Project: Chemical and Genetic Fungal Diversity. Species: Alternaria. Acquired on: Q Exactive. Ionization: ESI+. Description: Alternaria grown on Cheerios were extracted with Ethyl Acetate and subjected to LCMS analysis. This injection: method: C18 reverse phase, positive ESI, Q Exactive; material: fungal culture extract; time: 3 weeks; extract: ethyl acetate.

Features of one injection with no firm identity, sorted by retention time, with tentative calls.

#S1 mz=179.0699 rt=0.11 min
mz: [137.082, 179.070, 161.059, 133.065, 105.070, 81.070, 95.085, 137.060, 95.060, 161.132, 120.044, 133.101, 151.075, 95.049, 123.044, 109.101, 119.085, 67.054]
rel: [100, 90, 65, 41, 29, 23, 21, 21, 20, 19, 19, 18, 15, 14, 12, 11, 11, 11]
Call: C10H11O3+; most likely C10H10O3 as [M+H]+. No structure assigned. (p = 0.84).
Annotated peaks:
- 67.054: C5H7+
- 81.070: C6H9+ loss of C4H2O3
- 95.049: C6H7O+ loss of C4H4O2
- 95.085: C7H11+ loss of C3O3
- 105.070: C8H9+ loss of C2H2O3
- 123.044: C7H7O2+ loss of C3H4O
- 133.065: C9H9O+ loss of CH2O2
- 137.060: C8H9O2+ loss of C2H2O
- 151.075: C9H11O2+ loss of CO
- 161.059: C10H9O2+ loss of H2O
- 179.070: C10H11O3+ precursor

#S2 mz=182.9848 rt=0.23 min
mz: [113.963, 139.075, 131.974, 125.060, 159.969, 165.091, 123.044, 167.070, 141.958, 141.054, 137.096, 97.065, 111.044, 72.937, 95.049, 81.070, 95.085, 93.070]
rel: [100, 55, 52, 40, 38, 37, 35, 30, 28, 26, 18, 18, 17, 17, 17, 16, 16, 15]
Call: Likely iron adduct ion: FeC5H7N2O2+. (p = 0.94)

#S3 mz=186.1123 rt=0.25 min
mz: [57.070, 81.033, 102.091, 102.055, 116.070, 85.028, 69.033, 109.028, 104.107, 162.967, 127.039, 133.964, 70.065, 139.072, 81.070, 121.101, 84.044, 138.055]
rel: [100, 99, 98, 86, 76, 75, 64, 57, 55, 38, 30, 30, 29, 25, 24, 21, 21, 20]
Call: Tentative composition C9H16NO3+. This scan alone may not settle the call. (p = 0.89).
Annotated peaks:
- 57.070: C4H9+
- 69.033: C4H5O+
- 70.065: C4H8N+
- 81.033: C5H5O+
- 81.070: C6H9+
- 84.044: C4H6NO+
- 85.028: C4H5O2+
- 102.055: C4H8NO2+ loss of C5H8O
- 102.091: C5H12NO+ loss of C4H4O2
- 104.107: C5H14NO+ loss of C4H2O2
- 109.028: C6H5O2+ loss of C3H11NO
- 116.070: C5H10NO2+ loss of C4H6O
- 127.039: C6H7O3+ loss of C3H9N
- 138.055: C7H8NO2+ loss of C2H8O

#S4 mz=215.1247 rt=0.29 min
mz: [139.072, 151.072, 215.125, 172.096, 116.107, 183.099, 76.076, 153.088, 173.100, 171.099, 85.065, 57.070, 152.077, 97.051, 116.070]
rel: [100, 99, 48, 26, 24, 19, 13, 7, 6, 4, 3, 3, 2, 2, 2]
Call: Tentatively 2-N,4-N-bis(methoxymethyl)-1,3,5-triazine-2,4,6-triamine, COCNc1nc(N)nc(NCOC)n1 (C7H14N6O2, [M+H]+). (p = 0.67).
Structure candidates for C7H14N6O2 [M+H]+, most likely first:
- 2-N,4-N-bis(methoxymethyl)-1,3,5-triazine-2,4,6-triamine, COCNc1nc(N)nc(NCOC)n1: 67%
- 2-N,2-N-bis(methoxymethyl)-1,3,5-triazine-2,4,6-triamine, COCN(COC)c1nc(N)nc(N)n1: 10%
- not listed: 23%
Annotated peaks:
- 76.076: C3H10NO+
- 183.099: C6H11N6O+ loss of CH4O
- 215.125: C7H15N6O2+ precursor

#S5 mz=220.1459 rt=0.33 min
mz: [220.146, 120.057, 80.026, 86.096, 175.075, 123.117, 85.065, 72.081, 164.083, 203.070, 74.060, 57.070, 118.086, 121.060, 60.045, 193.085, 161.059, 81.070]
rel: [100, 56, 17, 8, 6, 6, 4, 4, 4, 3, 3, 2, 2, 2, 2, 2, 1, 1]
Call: C11H23ClNO+; most likely C11H22ClNO as [M+H]+. No structure assigned. (p = 0.84).
Structure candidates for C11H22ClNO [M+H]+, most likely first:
- CC1(C)CC(O)CC(C)(C)N1CCCl (in silico): 17%
- not listed: 83%
Annotated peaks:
- 57.070: C4H9+
- 72.081: C4H10N+
- 74.060: C3H8NO+
- 80.026: C2H7ClN+
- 85.065: C5H9O+
- 86.096: C5H12N+
- 120.057: C5H11ClN+
- 123.117: C9H15+ loss of C2H8ClNO
- 164.083: C7H15ClNO+ loss of C4H8
- 220.146: C11H23ClNO+ precursor

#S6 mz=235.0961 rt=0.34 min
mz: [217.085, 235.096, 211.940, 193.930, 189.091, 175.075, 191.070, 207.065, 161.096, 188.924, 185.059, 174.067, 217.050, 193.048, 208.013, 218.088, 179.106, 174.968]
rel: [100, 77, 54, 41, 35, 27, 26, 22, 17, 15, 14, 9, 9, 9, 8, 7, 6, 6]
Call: C13H15O4+; most likely C13H14O4 as [M+H]+. No structure assigned. (p = 0.85).
Annotated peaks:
- 161.096: C11H13O+ loss of C2H2O3
- 175.075: C11H11O2+ loss of C2H4O2
- 179.106: C11H15O2+ loss of C2O2
- 185.059: C12H9O2+ loss of CH6O2
- 189.091: C12H13O2+ loss of CH2O2
- 191.070: C11H11O3+ loss of C2H4O
- 193.048: C10H9O4+ loss of C3H6
- 207.065: C11H11O4+ loss of C2H4
- 217.085: C13H13O3+ loss of H2O
- 235.096: C13H15O4+ precursor

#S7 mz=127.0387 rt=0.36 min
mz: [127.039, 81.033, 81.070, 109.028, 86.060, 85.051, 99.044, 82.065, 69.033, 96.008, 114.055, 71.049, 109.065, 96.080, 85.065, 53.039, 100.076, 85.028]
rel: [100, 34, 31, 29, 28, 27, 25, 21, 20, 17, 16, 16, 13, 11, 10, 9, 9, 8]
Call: Losses from the precursor: H2O to 109.028, CO to 99.044, CH2O2 to 81.033, C2H2O3 to 53.039. Small ions: 109.028 C6H5O2+, 99.044 C5H7O2+, 96.008 C4H2NO2+, 85.028 C4H5O2+, 81.033 C5H5O+, 71.049 C4H7O+, 69.033 C4H5O+, 53.039 C4H5+.

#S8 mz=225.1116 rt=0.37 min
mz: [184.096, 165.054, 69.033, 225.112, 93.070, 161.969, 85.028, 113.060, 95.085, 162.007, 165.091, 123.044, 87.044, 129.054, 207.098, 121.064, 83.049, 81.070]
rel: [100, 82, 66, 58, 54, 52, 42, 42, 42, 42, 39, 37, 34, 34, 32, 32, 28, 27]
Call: C12H17O4+; most likely C12H16O4 as [M+H]+. No structure assigned. (p = 0.92).
Annotated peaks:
- 69.033: C4H5O+
- 81.070: C6H9+
- 83.049: C5H7O+
- 85.028: C4H5O2+
- 87.044: C4H7O2+
- 93.070: C7H9+
- 95.085: C7H11+
- 113.060: C6H9O2+
- 121.064: C8H9O+
- 123.044: C7H7O2+
- 129.054: C6H9O3+ loss of C6H8O
- 165.054: C9H9O3+ loss of C3H8O
- 165.091: C10H13O2+ loss of C2H4O2
- 225.112: C12H17O4+ precursor
